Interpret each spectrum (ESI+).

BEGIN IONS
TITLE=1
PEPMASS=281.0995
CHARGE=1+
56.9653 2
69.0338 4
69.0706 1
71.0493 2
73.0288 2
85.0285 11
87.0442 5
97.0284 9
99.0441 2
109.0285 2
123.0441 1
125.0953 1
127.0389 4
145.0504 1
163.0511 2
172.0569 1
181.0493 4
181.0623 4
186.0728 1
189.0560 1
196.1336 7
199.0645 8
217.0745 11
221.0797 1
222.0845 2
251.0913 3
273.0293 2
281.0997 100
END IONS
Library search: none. Formula: undetermined. Neutral losses: C2H4O2 to 221.0797. Low-mass fragments fit 127.0389 C6H7O3+, 123.0441 C7H7O2+, 109.0285 C6H5O2+, 99.0441 C5H7O2+, 97.0284 C5H5O2+, 87.0442 C4H7O2+, 85.0285 C4H5O2+, 73.0288 C3H5O2+, 71.0493 C4H7O+, 69.0338 C4H5O+. Observed at 0.8 min.

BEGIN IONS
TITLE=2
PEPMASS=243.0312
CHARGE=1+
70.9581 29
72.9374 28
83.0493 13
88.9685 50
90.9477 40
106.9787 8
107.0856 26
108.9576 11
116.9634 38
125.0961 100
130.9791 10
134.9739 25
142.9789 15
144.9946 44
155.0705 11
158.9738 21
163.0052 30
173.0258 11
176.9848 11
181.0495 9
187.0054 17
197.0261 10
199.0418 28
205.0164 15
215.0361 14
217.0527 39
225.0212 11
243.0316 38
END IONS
Likely iron adduct ion: FeC9H15O4+. Confidence 0.90. Observed at 0.8 min.

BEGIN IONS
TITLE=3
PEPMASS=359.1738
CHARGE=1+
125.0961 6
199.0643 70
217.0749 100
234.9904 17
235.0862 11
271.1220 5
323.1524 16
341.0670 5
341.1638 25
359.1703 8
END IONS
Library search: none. Formula candidates: C14H33O6P2+ 0.53. The first would be C14H32O6P2 as [M+H]+. Assuming C14H33O6P2+: fragments: 341.1638 C14H31O5P2+, 323.1524 C14H29O4P2+, 271.1220 C10H25O4P2+, 235.0862 C6H21O5P2+, 217.0749 C6H19O4P2+, 199.0643 C6H17O3P2+, 125.0961 C8H13O+. Neutral losses: H2O to 341.1638, 2 H2O to 323.1524. Observed at 0.8 min.

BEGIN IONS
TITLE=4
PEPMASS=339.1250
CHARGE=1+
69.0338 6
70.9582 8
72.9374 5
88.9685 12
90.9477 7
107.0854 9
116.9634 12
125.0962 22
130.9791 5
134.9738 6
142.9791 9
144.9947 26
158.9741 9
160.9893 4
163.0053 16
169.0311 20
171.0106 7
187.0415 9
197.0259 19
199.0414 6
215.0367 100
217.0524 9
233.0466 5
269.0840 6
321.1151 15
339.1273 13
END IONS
Likely iron adduct ion: FeC16H27O4+. Confidence 0.82. Observed at 0.9 min.

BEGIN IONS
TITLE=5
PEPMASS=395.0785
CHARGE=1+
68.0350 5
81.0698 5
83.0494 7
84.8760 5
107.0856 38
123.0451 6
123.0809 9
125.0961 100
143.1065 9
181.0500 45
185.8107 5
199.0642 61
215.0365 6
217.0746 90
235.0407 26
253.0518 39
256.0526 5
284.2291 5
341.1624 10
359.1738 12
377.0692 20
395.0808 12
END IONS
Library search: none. Formula candidates: C12H20N4O7PS+ 0.10. Neutral losses: H2O to 377.0692. Low-mass fragments fit 143.1065 C8H15O2+, 125.0961 C8H13O+, 123.0809 C8H11O+, 107.0856 C8H11+, 83.0494 C5H7O+, 81.0698 C6H9+. Observed at 0.9 min.

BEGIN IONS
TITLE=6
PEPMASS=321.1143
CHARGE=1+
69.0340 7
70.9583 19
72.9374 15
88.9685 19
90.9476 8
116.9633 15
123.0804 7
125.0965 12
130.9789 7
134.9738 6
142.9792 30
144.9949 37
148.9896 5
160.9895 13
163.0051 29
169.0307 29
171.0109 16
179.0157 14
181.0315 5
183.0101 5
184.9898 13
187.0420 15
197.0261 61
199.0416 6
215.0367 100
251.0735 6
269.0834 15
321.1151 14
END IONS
Likely iron adduct ion: FeC16H25O3+. Confidence 0.92. Observed at 0.9 min.

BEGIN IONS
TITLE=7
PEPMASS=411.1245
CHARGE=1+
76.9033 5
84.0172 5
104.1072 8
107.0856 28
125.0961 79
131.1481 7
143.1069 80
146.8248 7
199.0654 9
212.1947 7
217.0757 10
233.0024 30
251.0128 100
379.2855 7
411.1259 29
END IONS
Best ion formula, uncertain: C17H24NaO10+. A better scan would help confirm this. Confidence 0.85. Observed at 0.9 min.
Chance of each structure for C17H24O10 [M+Na]+: COc1cc(OC)c(CCC(=O)O)c(OC2OC(CO)C(O)C(O)C2O)c1 (0.04); Verbenalin, COC(=O)C1=COC(OC2OC(CO)C(O)C(O)C2O)C2C(C)CC(=O)C12 (0.03); Geniposide, COC(=O)C1=COC(OC2OC(CO)C(O)C(O)C2O)C2C(CO)=CCC12 (0.03); none of these (0.90)
Fragment ions: 411.1259 C17H24NaO10+ (precursor); 143.1069 C8H15O2+; 125.0961 C8H13O+; 107.0856 C8H11+

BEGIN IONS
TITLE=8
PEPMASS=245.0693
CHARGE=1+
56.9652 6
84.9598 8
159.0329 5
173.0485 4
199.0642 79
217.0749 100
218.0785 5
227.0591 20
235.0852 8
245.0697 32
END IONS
Likely metal adduct ion. Confidence 0.85. Observed at 0.9 min.

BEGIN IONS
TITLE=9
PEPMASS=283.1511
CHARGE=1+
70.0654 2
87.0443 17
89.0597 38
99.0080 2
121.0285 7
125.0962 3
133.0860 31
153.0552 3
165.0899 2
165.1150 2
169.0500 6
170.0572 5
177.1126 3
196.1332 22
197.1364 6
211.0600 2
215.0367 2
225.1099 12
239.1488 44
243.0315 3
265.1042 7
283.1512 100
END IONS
Best ion formula, uncertain: C13H24NaO5+. The call may need more than this one scan. Confidence 0.65. Observed at 0.9 min.
Fragment ions: 283.1512 C13H24NaO5+ (precursor); 225.1099 C10H18NaO4+ loss of C3H6O; 177.1126 C8H17O4+; 153.0552 C8H9O3+; 133.0860 C6H13O3+; 125.0962 C8H13O+; 121.0285 C7H5O2+; 99.0080 C4H3O3+; 89.0597 C4H9O2+; 87.0443 C4H7O2+

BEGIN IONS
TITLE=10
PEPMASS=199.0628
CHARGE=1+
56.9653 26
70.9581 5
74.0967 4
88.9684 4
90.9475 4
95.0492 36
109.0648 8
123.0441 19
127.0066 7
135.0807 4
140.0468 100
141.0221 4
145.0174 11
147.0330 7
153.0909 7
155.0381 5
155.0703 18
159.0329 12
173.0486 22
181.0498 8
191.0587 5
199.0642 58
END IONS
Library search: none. Formula: undetermined. Low-mass fragments fit 109.0648 C7H9O+, 95.0492 C6H7O+. Observed at 0.9 min.

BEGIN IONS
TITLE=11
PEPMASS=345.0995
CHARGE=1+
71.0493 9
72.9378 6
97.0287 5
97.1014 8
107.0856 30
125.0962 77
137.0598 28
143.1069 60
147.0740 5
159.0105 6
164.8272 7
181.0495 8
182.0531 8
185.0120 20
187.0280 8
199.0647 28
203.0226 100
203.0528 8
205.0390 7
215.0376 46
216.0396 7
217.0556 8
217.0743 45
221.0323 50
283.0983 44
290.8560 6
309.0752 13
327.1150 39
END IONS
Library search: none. Formula: undetermined. Low-mass fragments fit 143.1069 C8H15O2+, 125.0962 C8H13O+, 107.0856 C8H11+, 97.1014 C7H13+, 97.0287 C5H5O2+, 71.0493 C4H7O+. Observed at 0.9 min.

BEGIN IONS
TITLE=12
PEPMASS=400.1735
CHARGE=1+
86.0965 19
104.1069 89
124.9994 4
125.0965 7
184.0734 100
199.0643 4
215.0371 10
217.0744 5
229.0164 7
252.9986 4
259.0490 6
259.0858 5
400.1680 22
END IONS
A weak lead: LPC 7:1;O2, C15H30NO9P, [M+H]+. Confidence 0.50. Observed at 0.9 min.
Fragment ions: 184.0734 C5H15NO4P+; 125.0965 C8H13O+; 124.9994 C2H6O4P+; 104.1069 C5H14NO+; 86.0965 C5H12N+

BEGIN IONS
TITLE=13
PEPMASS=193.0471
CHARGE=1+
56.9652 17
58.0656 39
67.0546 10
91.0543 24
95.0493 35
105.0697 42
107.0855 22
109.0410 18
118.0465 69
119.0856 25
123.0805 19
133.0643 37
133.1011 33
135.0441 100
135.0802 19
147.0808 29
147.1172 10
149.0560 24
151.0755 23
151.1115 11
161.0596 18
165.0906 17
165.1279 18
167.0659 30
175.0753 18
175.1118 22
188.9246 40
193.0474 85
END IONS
Best ion formula, uncertain: C8H10NaO4+. Some main peaks are unassigned, so the spectrum may be mixed. Observed at 0.9 min.

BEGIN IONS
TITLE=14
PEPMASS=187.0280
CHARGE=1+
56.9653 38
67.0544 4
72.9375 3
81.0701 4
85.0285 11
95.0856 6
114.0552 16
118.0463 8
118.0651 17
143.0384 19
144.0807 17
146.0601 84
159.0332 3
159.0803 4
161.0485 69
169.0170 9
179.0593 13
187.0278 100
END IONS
Likely calcium adduct ion: CaC7H10NONa+. Confidence 0.55. Observed at 0.9 min.

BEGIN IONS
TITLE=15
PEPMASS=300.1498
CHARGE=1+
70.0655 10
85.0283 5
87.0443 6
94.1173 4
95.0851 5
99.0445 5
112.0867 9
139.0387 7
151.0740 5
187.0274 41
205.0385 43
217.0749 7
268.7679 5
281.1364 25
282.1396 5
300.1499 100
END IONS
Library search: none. Formula: undetermined. Low-mass fragments fit 112.0867 C5H10N3+, 99.0445 C5H7O2+, 95.0851 C7H11+, 87.0443 C4H7O2+, 85.0283 C4H5O2+, 70.0655 C4H8N+. Possible markers: 70.0655 (proline immonium). Observed at 0.9 min.

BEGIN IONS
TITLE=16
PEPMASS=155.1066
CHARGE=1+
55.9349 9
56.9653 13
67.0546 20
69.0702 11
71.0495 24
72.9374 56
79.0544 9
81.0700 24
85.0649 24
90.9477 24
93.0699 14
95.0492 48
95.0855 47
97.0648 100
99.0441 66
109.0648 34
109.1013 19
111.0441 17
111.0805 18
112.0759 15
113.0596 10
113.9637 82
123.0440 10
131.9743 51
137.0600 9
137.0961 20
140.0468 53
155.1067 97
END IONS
C9H15O2+; most likely C9H14O2 as [M+H]+. No structure assigned. Confidence 0.85. Observed at 0.9 min.
Fragment ions: 155.1067 C9H15O2+ (precursor); 137.0961 C9H13O+ loss of H2O; 113.0596 C6H9O2+ loss of C3H6; 111.0805 C7H11O+ loss of C2H4O; 111.0441 C6H7O2+ loss of C3H8; 109.1013 C8H13+ loss of CH2O2; 109.0648 C7H9O+ loss of C2H6O; 99.0441 C5H7O2+ loss of C4H8; 97.0648 C6H9O+ loss of C3H6O; 95.0855 C7H11+ loss of C2H4O2; 95.0492 C6H7O+ loss of C3H8O; 93.0699 C7H9+ loss of C2H6O2; 85.0649 C5H9O+ loss of C4H6O; 81.0700 C6H9+ loss of C3H6O2; 79.0544 C6H7+ loss of C3H8O2; 71.0495 C4H7O+ loss of C5H8O; 69.0702 C5H9+ loss of C4H6O2; 67.0546 C5H7+ loss of C4H8O2

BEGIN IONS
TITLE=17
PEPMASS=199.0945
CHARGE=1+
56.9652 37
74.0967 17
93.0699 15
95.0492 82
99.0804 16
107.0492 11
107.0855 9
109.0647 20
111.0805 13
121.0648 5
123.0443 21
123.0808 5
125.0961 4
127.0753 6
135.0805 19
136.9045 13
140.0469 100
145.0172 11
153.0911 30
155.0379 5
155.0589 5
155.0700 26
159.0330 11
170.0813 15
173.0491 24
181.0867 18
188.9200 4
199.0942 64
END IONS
Best ion formula, uncertain: C8H16NaO4+. This ion alone may not settle the call. Observed at 0.9 min.

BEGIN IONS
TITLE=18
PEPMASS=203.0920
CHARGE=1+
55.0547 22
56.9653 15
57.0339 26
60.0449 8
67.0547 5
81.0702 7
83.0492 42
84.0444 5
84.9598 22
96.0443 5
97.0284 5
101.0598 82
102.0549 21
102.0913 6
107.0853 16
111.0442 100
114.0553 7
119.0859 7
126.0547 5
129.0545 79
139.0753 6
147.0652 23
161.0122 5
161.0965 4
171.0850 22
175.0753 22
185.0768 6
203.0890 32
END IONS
Ion formula C9H15O5+; adduct and structure open. A better scan would help confirm this. Confidence 0.94. Observed at 1.0 min.
Chance of each structure for C9H16O6 [M+H-H2O]+: 6-(2,3-dihydroxypropoxy)-6-oxohexanoic acid, O=C(O)CCCCC(=O)OCC(O)CO (0.08); O=C(O)CCCCC(=O)OCCC(O)O (in silico) (0.03); none of these (0.89)
Fragment ions: 147.0652 C6H11O4+ loss of C3H4O; 139.0753 C8H11O2+ loss of CH2O2 + H2O; 129.0545 C6H9O3+ loss of C3H6O2; 111.0442 C6H7O2+ loss of C3H8O3; 107.0853 C8H11+ loss of CH4O5; 101.0598 C5H9O2+; 97.0284 C5H5O2+; 83.0492 C5H7O+; 81.0702 C6H9+; 67.0547 C5H7+; 57.0339 C3H5O+; 55.0547 C4H7+

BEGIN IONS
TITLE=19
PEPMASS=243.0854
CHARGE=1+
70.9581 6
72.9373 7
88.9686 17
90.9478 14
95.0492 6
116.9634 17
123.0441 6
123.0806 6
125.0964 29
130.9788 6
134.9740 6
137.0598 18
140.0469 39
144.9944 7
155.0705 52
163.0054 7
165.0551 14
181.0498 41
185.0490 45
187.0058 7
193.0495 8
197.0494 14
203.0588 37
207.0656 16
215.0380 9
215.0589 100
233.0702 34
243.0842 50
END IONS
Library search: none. Formula: undetermined. Neutral losses: 2 H2O to 207.0656. Low-mass fragments fit 155.0705 C8H11O3+, 125.0964 C8H13O+, 123.0806 C8H11O+, 123.0441 C7H7O2+, 95.0492 C6H7O+. Observed at 1.0 min.

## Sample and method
Acquired on: Q Exactive
Run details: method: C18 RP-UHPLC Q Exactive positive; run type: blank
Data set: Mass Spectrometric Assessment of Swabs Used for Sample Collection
